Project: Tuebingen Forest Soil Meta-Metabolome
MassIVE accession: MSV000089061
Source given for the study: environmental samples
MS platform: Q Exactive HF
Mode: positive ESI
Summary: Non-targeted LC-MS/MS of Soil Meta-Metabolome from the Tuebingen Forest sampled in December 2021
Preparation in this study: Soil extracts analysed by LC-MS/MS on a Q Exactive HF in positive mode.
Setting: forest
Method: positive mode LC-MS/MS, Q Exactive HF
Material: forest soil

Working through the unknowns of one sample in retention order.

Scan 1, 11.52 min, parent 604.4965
above 20% of base peak: m/z 74.0970,105.0008 [C3H5O2S+],57.0706 [C4H9+],71.0861 [C5H11+],73.0290 [C3H5O2+]
5-20%: m/z 85.1017 [C6H13+],123.0112 [C3H7O3S+],97.1016 [C7H13+],191.1793 [C14H23+],111.1171 [C8H15+],69.0705 [C5H9+],83.0860 [C6H11+],77.0061 [C2H5OS+],345.2089
-> Ion formula probably C34H70NO5S+.

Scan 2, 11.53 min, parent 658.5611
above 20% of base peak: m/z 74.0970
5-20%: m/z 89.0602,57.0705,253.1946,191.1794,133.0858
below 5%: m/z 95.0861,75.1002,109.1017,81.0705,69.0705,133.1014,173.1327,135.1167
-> Fragments with one fitting formula: 89.0602 C4H9O2+. No confident formula. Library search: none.

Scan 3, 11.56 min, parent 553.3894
above 20% of base peak: m/z 313.1803 [C15H30NaO3S+],74.0970,89.0601,314.1834
5-20%: m/z 133.0860,553.3871 [C30H58NaO5S+ (precursor)],217.2089,57.0706 [C4H9+],95.0860 [C7H11+],109.1019 [C8H13+],191.1788 [C14H23+],315.1766,263.1956,81.0702 [C6H9+]
-> Likely CCCCCCCCCCCCOC(=O)CCSCCC(=O)OCCCCCCC(O)CCCCC or a close isomer (C30H58O5S, [M+Na]+). Class: Carboxylic acids and derivatives. Another ion of the same compound would help confirm this.

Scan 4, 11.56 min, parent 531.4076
above 20% of base peak: m/z 105.0007 [C3H5O2S+],57.0706 [C4H9+],73.0290 [C3H5O2+],71.0861 [C5H11+]
5-20%: m/z 85.1017 [C6H13+],69.0705 [C5H9+],77.0060 [C2H5OS+],123.0114 [C3H7O3S+],97.1017 [C7H13+]
below 5%: m/z 55.0185 [C3H3O+],74.0971,83.0859 [C6H11+],106.9967 [C2H3O5+],111.1170
-> Likely CCCCCCCCCCCCOC(=O)CCSCCC(=O)OCCCCCCC(O)CCCCC or a close isomer (C30H58O5S, [M+H]+). Class: Carboxylic acids and derivatives.
Candidates for C30H58O5S [M+H]+, with the chance of each: 0.30 Didodecyl 3,3'-sulphinylbispropionate, CCCCCCCCCCCCOC(=O)CC[S+]([O-])CCC(=O)OCCCCCCCCCCCC | 0.05 CCCCCCCCCCCCOC(=O)CCSCCC(=O)OCCCCCCC(O)CCCCC | 0.04 CCCCCCCCCCCCOC(=O)CCSCC(O)C(=O)OCCCCCCCCCCCC | 0.03 CC(C)CCCCCCCCCOC(=O)CC[S+]([O-])CCC(=O)OCCCCCCCCCC(C)C (in silico) | 0.03 CCCCCCCCCCCCOC(=O)CCSCCC(=O)OCCCCCCCCCCCCO (in silico) | 0.55 other

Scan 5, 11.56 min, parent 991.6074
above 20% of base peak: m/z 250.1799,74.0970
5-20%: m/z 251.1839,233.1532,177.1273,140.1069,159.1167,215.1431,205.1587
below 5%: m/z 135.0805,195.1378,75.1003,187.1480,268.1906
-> Fragments with one fitting formula: 140.1069 C8H14NO+. No confident formula. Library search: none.

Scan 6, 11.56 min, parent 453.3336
above 20% of base peak: m/z 187.0364 [C9H8NaO3+],89.0600
5-20%: m/z 74.0970,133.0857,188.0398,81.0703 [C6H9+],83.0859 [C6H11+],453.3328 [C28H46NaO3+ (precursor)],57.0705 [C4H9+],121.1012,95.0858 [C7H11+],159.1169,395.3665,97.1017 [C7H13+]
-> Likely formula C28H46O3 ([M+Na]+, ion C28H46NaO3+). Another ion of the same compound would help confirm this.

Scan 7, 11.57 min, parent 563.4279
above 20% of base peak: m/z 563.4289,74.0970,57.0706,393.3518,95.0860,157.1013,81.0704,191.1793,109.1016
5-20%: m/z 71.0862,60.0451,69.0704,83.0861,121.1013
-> Fragments with one fitting formula: 157.1013 C12H13+, 109.1016 C8H13+, 95.0860 C7H11+, 81.0704 C6H9+. No confident formula. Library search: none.

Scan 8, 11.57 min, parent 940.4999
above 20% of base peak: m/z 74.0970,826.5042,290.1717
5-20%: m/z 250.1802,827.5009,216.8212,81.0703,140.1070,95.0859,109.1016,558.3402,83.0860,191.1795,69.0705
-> Fragments with one fitting formula: 140.1070 C8H14NO+, 109.1016 C8H13+, 95.0859 C7H11+, 83.0860 C6H11+, 81.0703 C6H9+. No confident formula. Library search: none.

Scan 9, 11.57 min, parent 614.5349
above 20% of base peak: m/z 74.0970,89.0602
5-20%: m/z 133.0858,57.0705 [C4H9+],217.0276,191.1798 [C14H23+],95.0860 [C7H11+],109.1016 [C8H13+],81.0704 [C6H9+],173.1327,75.1003
below 5%: m/z 121.1011,69.0704,177.1117
-> Ion formula probably C36H72NO6+. The call may need more than this one scan.

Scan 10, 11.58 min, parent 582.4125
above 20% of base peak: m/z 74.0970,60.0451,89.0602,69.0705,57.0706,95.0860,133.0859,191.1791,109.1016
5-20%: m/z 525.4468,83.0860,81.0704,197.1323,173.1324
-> Fragments with one fitting formula: 109.1016 C8H13+, 95.0860 C7H11+, 89.0602 C4H9O2+, 83.0860 C6H11+, 81.0704 C6H9+. Commonly read as 89.0602 (polyethylene glycol unit), though other structures fit. No confident formula. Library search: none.

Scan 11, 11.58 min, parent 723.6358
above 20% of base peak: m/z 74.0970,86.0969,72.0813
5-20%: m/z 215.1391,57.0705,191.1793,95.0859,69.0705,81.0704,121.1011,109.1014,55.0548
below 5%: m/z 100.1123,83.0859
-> Fragments with one fitting formula: 109.1014 C8H13+, 95.0859 C7H11+, 86.0969 C5H12N+. Commonly read as 86.0969 (leucine or isoleucine immonium), though other structures fit. No confident formula. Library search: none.

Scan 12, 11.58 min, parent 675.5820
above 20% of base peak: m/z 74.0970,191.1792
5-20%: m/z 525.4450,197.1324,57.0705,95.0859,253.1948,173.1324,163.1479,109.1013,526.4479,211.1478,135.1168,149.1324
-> Fragments with one fitting formula: 163.1479 C12H19+, 149.1324 C11H17+, 109.1013 C8H13+, 95.0859 C7H11+. No confident formula. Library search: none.

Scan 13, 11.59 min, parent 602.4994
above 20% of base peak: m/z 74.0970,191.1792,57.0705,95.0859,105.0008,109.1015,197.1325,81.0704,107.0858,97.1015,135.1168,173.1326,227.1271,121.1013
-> Fragments with one fitting formula: 109.1015 C8H13+, 107.0858 C8H11+, 97.1015 C7H13+, 95.0859 C7H11+, 81.0704 C6H9+. No confident formula. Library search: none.

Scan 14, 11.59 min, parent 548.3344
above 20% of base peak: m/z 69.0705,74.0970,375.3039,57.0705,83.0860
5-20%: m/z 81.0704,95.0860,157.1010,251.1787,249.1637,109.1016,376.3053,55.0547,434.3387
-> Fragments with one fitting formula: 157.1010 C12H13+, 109.1016 C8H13+, 95.0860 C7H11+, 81.0704 C6H9+. No confident formula. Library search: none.

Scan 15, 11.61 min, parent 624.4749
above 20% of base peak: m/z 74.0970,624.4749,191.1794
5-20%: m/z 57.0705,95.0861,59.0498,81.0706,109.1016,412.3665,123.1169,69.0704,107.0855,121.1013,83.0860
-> Fragments with one fitting formula: 109.1016 C8H13+, 107.0855 C8H11+, 83.0860 C6H11+. No confident formula. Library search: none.

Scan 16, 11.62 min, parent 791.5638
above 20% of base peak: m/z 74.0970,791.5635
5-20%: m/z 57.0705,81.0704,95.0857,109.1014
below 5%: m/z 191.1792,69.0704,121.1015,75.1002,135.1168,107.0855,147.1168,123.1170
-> Ion formula probably C41H84KO11+. Another ion of the same compound would help confirm this. Some main peaks are unassigned, so the spectrum may be mixed.

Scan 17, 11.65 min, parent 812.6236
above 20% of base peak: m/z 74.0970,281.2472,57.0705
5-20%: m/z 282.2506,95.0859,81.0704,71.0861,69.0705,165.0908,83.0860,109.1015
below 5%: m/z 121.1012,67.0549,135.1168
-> Fragments with one fitting formula: 109.1015 C8H13+, 95.0859 C7H11+, 83.0860 C6H11+. No confident formula. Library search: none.

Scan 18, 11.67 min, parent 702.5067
above 20% of base peak: m/z 74.0970 [C4H12N+],702.5060 [C38H73NO8P+ (precursor)],249.1096
5-20%: m/z 191.1791 [C14H23+],95.0860 [C7H11+],57.0706 [C4H9+],81.0704 [C6H9+],89.0603,121.1012,109.1014 [C8H13+],226.9518,107.0859 [C8H11+],173.1325,159.1172
-> Tentatively the lipid PC 30:2 (C38H72NO8P, [M+H]+). The call may need more than this one scan.

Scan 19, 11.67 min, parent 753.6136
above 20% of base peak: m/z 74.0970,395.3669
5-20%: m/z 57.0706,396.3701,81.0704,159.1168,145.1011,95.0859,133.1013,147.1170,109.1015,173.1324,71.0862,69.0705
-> Fragments with one fitting formula: 109.1015 C8H13+, 95.0859 C7H11+. No confident formula. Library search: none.

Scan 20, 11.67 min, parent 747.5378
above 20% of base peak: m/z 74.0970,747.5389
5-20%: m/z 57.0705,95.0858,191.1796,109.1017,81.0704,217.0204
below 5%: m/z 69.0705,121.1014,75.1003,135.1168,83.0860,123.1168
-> Fragments with one fitting formula: 95.0858 C7H11+, 81.0704 C6H9+. No confident formula. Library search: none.

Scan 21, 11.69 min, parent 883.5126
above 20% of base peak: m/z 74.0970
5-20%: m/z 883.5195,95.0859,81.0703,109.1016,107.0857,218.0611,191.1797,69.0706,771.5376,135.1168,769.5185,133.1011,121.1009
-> Fragments with one fitting formula: 109.1016 C8H13+, 107.0857 C8H11+, 95.0859 C7H11+, 81.0703 C6H9+. No confident formula. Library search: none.

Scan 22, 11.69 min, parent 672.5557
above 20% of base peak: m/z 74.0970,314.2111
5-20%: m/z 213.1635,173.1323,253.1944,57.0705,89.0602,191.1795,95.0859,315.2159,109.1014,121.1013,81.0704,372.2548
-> Fragments with one fitting formula: 109.1014 C8H13+, 95.0859 C7H11+, 89.0602 C4H9O2+, 81.0704 C6H9+. No confident formula. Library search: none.

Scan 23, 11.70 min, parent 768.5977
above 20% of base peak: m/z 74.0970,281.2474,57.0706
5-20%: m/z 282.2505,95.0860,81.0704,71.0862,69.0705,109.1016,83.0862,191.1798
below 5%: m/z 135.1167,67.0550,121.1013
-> Fragments with one fitting formula: 109.1016 C8H13+, 95.0860 C7H11+, 81.0704 C6H9+. No confident formula. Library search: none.

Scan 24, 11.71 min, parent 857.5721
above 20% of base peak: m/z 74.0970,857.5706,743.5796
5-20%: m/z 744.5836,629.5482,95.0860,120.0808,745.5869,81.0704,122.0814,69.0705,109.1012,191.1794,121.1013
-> Fragments with one fitting formula: 122.0814 C4H12NO3+, 120.0808 C8H10N+, 109.1012 C8H13+, 95.0860 C7H11+. No confident formula. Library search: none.

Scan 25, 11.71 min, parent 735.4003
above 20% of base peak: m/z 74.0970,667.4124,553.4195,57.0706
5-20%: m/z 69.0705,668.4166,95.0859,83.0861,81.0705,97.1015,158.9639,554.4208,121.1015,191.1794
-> Fragments with one fitting formula: 97.1015 C7H13+, 95.0859 C7H11+. No confident formula. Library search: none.

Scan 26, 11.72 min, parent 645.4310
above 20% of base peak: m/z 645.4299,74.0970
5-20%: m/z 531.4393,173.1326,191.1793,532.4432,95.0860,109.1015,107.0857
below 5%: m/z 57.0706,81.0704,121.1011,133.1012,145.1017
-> Fragments with one fitting formula: 109.1015 C8H13+, 107.0857 C8H11+, 95.0860 C7H11+. No confident formula. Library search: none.

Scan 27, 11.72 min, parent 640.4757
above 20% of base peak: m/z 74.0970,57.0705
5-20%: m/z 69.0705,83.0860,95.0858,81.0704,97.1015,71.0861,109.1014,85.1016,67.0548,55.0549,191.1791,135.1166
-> Fragments with one fitting formula: 109.1014 C8H13+, 97.1015 C7H13+, 95.0858 C7H11+, 85.1016 C6H13+, 81.0704 C6H9+. No confident formula. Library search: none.

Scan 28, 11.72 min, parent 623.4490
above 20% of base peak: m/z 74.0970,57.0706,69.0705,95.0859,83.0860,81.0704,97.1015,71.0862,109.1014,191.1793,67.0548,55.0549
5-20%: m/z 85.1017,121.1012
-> Fragments with one fitting formula: 109.1014 C8H13+, 97.1015 C7H13+, 95.0859 C7H11+, 83.0860 C6H11+. No confident formula. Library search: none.

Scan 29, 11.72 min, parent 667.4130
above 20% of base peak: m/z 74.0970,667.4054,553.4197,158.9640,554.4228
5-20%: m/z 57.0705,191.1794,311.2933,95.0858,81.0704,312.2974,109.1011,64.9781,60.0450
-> Fragments with one fitting formula: 109.1011 C8H13+, 95.0858 C7H11+. No confident formula. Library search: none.
